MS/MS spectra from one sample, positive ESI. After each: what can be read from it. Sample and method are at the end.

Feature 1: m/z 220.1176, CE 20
84.044:409[C4H6NO+] 88.040:960[C3H6NO2+] 90.055:268[C3H8NO2+] 104.050:136[C7H6N+] 112.040:129[C5H6NO2+] 130.051:999[C5H8NO3+ (C4H10O2 lost)] 132.045:138[C8H6NO+ (CH12O4 lost)] 177.078:244[C7H13O5+ (C2H5N lost)] 206.081:99
Interpretation: Ion formula probably C9H18NO5+. Likely class: Carboxylic acids and derivatives. The spectrum may be mixed. RT 355 s.

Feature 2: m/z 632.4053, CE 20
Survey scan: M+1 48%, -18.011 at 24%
367.297:199 385.311:999 386.313:279 403.322:774[C26H43O3+] 404.323:247 414.301:252 421.331:276[C26H45O4+] 433.314:246[C23H45O7+] 439.344:312[C26H47O5+] 579.347:349[C32H51O9+ (2 H2O + NH3 lost)] 597.362:243[C32H53O10+ (H2O + NH3 lost)] 615.375:449[C32H55O11+ (NH3 lost)] 632.398:267[precursor]
Interpretation: Likely formula C32H54O11 ([M+NH4]+, ion C32H58NO11+). Likely class: Steroids and steroid derivatives. RT 359 s.

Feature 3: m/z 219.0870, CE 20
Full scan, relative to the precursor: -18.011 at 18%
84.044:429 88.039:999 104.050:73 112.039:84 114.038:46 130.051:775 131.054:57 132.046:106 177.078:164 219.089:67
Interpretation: Losses from the precursor: C2H2O to 177.078. Ranked ion formulas (unconfirmed): C10H11N4O2+ 0.70. The first would be C10H10N4O2 as [M+H]+. Assuming C10H11N4O2+: assigned ions: 177.078 C8H9N4O+, 132.046 C8H6NO+, 112.039 C5H6NO2+, 104.050 C7H6N+, 88.039 C3H6NO2+, 84.044 C4H6NO+. RT 343 s.

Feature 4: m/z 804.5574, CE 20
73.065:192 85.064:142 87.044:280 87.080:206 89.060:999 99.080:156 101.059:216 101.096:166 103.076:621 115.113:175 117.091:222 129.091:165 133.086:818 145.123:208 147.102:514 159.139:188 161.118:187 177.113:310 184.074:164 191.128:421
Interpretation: Fragments with one fitting formula: 89.060 C4H9O2+, 87.044 C4H7O2+. Commonly read as 89.060 (polyethylene glycol unit), though other structures fit. The spectrum may be mixed. RT 321 s.

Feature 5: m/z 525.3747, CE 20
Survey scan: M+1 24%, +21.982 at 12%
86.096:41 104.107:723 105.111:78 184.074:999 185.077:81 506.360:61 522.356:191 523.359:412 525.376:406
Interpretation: The ion is C26H55NO7P+. Likely class: Glycerophospholipids. What was isolated is the M+1 isotope of that ion. RT 358 s.

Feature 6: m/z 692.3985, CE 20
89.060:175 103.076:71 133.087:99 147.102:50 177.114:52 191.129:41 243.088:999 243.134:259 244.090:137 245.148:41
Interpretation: Fragments with one fitting formula: 89.060 C4H9O2+. Commonly read as 89.060 (polyethylene glycol unit), though other structures fit. Ranked ion formulas (unconfirmed): C30H63NO14P+ 0.36. The spectrum may be mixed. RT 316 s.

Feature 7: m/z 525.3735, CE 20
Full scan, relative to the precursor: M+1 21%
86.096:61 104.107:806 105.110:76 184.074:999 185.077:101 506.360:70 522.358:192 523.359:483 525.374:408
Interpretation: The ion is C26H55NO7P+. Likely class: Glycerophospholipids. What was isolated is the M+1 isotope of that ion. RT 344 s.

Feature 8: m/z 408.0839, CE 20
286.025:777[C15H9ClNO3+] 288.023:161 304.036:509[C15H11ClNO4+] 306.033:148[C18H9ClNO2+] 408.085:999[precursor]
Interpretation: Likely formula C19H18ClNO7 ([M+H]+, ion C19H19ClNO7+). RT 356 s.
Possible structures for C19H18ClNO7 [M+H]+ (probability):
0.45 CCOC(=O)c1c(COCC(=O)O)nc(C)c(C(=O)O)c1-c1ccccc1Cl
0.55 not listed

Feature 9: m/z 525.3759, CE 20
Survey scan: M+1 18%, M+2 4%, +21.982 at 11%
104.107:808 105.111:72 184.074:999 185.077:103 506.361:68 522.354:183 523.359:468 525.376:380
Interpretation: The ion is C26H55NO7P+. Likely class: Glycerophospholipids. What was isolated is the M+1 isotope of that ion. RT 349 s.

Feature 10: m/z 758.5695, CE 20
73.028:66[C3H5O2+] 73.065:52[C4H9O+] 85.065:60[C5H9O+] 87.045:80[C4H7O2+] 87.081:96[C5H11O+] 89.060:610 101.060:140[C5H9O2+] 101.097:99[C6H13O+] 103.076:324[C5H11O2+] 115.112:69[C7H15O+] 117.092:83[C6H13O2+] 129.091:50[C7H13O2+] 131.107:63[C7H15O2+] 133.087:436 145.123:103[C8H17O2+] 147.102:217[C7H15O3+] 159.138:91[C9H19O2+] 161.117:85[C8H17O3+] 177.112:139 184.074:742 191.130:172[C9H19O4+] 205.145:69[C10H21O4+] 221.138:54 235.154:58[C11H23O5+] 243.087:48 756.525:49 758.572:999[precursor]
Interpretation: Probably PC 34:2, C42H80NO8P, as [M+H]+. This scan alone may not settle the call. The spectrum may be mixed. RT 328 s.

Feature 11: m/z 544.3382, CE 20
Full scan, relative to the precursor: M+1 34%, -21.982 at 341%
86.096:32[C5H12N+] 104.107:515[C5H14NO+] 184.074:603[C5H15NO4P+] 185.077:39 414.302:27 526.329:34[C28H49NO6P+ (H2O lost)] 542.325:82 544.342:999[precursor]
Interpretation: Probably LPC 20:4, C28H50NO7P, as [M+H]+. RT 349 s.

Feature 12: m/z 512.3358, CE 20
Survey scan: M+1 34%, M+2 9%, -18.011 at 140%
86.098:24[C5H12N+] 104.107:483[C5H14NO+] 184.074:528[C5H15NO4P+] 185.077:44 494.324:37[C24H49NO7P+ (H2O lost)] 510.356:290 512.336:999[precursor]
Interpretation: Tentatively the lipid LPC 16:0;O (C24H50NO8P, [M+H]+). RT 343 s.

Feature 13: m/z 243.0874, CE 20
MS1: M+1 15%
84.044:62[C4H6NO+] 130.051:216 147.077:55 183.066:999[C10H7N4+ (C2H4O2 lost)] 184.070:112 197.082:151[C11H9N4+ (CH2O2 lost)] 225.077:630[C12H9N4O+ (H2O lost)] 226.080:76 243.087:602[precursor]
Interpretation: [M+H]+ of C12H10N4O2; best candidate, uncertain: 3-([1,2,4]triazolo[3,4-a]phthalazin-3-yl)propanoic acid, O=C(O)CCc1nnc2c3ccccc3cnn12. Likely class: Diazanaphthalenes. RT 321 s.
Possible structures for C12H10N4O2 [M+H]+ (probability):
0.55 3-([1,2,4]triazolo[3,4-a]phthalazin-3-yl)propanoic acid, O=C(O)CCc1nnc2c3ccccc3cnn12
0.11 O=C(O)CCN1N=Cc2cccc3cnnc1c23
0.06 3-([1,2,4]triazolo[1,5-c]quinazolin-2-yl)propanoic acid, O=C(O)CCc1nc2c3ccccc3ncn2n1
0.28 not listed

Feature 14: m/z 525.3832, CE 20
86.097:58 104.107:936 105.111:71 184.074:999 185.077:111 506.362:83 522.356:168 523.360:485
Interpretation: Fragments with one fitting formula: 104.107 C5H14NO+, 86.097 C5H12N+. Commonly read as 104.107 (choline), though other structures fit. RT 367 s.

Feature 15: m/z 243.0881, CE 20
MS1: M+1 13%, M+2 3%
69.070:78 84.044:94[C4H6NO+] 99.044:50[C5H7O2+] 130.051:231 145.050:111[C7H5N4+ (C5H6O2 lost)] 147.077:45 167.071:116 183.067:999[C10H7N4+ (C2H4O2 lost)] 184.070:108 197.083:170[C11H9N4+ (CH2O2 lost)] 225.006:47 225.077:625[C12H9N4O+ (H2O lost)] 226.080:90 243.087:636[precursor]
Interpretation: [M+H]+ of C12H10N4O2; best candidate, uncertain: 3-([1,2,4]triazolo[3,4-a]phthalazin-3-yl)propanoic acid, O=C(O)CCc1nnc2c3ccccc3cnn12. Likely class: Diazanaphthalenes. RT 316 s.
Possible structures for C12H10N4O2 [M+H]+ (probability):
0.53 3-([1,2,4]triazolo[3,4-a]phthalazin-3-yl)propanoic acid, O=C(O)CCc1nnc2c3ccccc3cnn12
0.11 O=C(O)CCN1N=Cc2cccc3cnnc1c23
0.06 3-([1,2,4]triazolo[1,5-c]quinazolin-2-yl)propanoic acid, O=C(O)CCc1nc2c3ccccc3ncn2n1
0.30 not listed

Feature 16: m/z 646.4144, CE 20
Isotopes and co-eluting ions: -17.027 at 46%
89.060:391[C4H9O2+] 133.087:254[C6H13O3+] 184.062:468[C8H10NO4+] 381.314:503 399.326:999 415.322:228 417.337:393[C27H45O3+] 453.356:286[C27H49O5+] 593.369:260[C33H53O9+ (2 H2O + NH3 lost)] 611.377:240[C33H55O10+ (H2O + NH3 lost)] 629.393:410[C33H57O11+ (NH3 lost)] 646.415:371[precursor]
Interpretation: Ion formula probably C33H60NO11+. RT 347 s.

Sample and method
Species: Homo sapiens
Acquired on: Bruker Impact II QqTOF
Preparation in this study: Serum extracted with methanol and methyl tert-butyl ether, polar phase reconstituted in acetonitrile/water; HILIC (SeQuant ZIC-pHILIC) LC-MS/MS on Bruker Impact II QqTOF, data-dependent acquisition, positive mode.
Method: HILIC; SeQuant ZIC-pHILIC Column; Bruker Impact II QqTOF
Clinical group: decompensated NAFLD-related cirrhosis
Material: serum
Sample: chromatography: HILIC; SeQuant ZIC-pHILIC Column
Project: Cirrhosis-related metabolomics study
Repository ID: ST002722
